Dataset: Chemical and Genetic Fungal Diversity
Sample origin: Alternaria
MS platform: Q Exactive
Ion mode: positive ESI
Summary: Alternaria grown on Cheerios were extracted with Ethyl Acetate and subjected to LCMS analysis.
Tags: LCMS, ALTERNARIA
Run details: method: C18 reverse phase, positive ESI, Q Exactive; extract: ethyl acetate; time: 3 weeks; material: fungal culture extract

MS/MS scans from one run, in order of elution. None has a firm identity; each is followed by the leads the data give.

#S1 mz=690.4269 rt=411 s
peaks = {303.2674: (100.00, "C21H35O+"), 261.1076: (80.71, "C10H17N2O6+"), 176.0550: (57.08, "C6H10NO5+"), 304.2709: 27.42, 247.1283: (26.56, "C10H19N2O5+"), 148.0601: (17.41, "C5H10NO4+"), 95.0853: (16.26, "C7H11+"), 116.0703: (15.22, "C5H10NO2+"), 214.1432: (14.43, "C11H20NO3+"), 155.0811: (13.77, "C7H11N2O2+"), 162.0757: (12.33, "C6H12NO4+"), 164.0702: (12.28, "C9H10NO2+"), 86.0962: (11.36, "C5H12N+"), 100.1119: (10.33, "C6H14N+")}
Which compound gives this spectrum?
Tentative composition C35H61N3NaO9+. This ion alone may not settle the call. Estimated probability 0.67.

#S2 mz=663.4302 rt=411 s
peaks = {156.0652: (100.00, "C7H10NO3+"), 289.2519: (74.46, "C20H33O+"), 362.3045: (55.86, "C23H40NO2+"), 537.3137: (53.61, "C28H45N2O8+"), 95.0853: (51.46, "C7H11+"), 303.2675: (44.41, "C21H35O+"), 269.1238: (43.60, "C11H17N4O4+"), 359.2933: (43.16, "C24H39O2+"), 173.0917: (37.77, "C7H13N2O3+"), 141.0656: (33.62, "C6H9N2O2+"), 284.1235: (33.03, "C12H18N3O5+"), 196.1329: (32.74, "C11H18NO2+"), 252.0972: (31.98, "C11H14N3O4+"), 142.0971: (30.93, "C6H12N3O+")}
Which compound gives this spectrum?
Tentative composition C35H59N4O8+. This ion alone may not settle the call. Estimated probability 0.79.

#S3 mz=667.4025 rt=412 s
peaks = {667.4023: (100.00, "C35H56N4NaO7+ (precursor)"), 210.1484: (22.62, "C12H20NO2+"), 100.1119: (22.13, "C6H14N+"), 539.3444: 18.65, 182.1536: (12.23, "C11H20NO+"), 622.3805: (6.16, "C34H53N3NaO6+ (CH3NO lost)"), 344.2058: (5.68, "C17H30NO6+"), 196.1329: (5.39, "C11H18NO2+"), 211.1518: 3.88, 86.0963: (3.77, "C5H12N+"), 457.2899: 3.50, 521.3343: 3.48, 540.3475: 3.29, 126.0912: (3.25, "C7H12NO+")}
What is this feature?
C35H56N4NaO7+; most likely C35H56N4O7 as [M+Na]+. No structure assigned. Likely class: Peptidomimetics. This ion alone may not settle the call. Estimated probability 0.89.
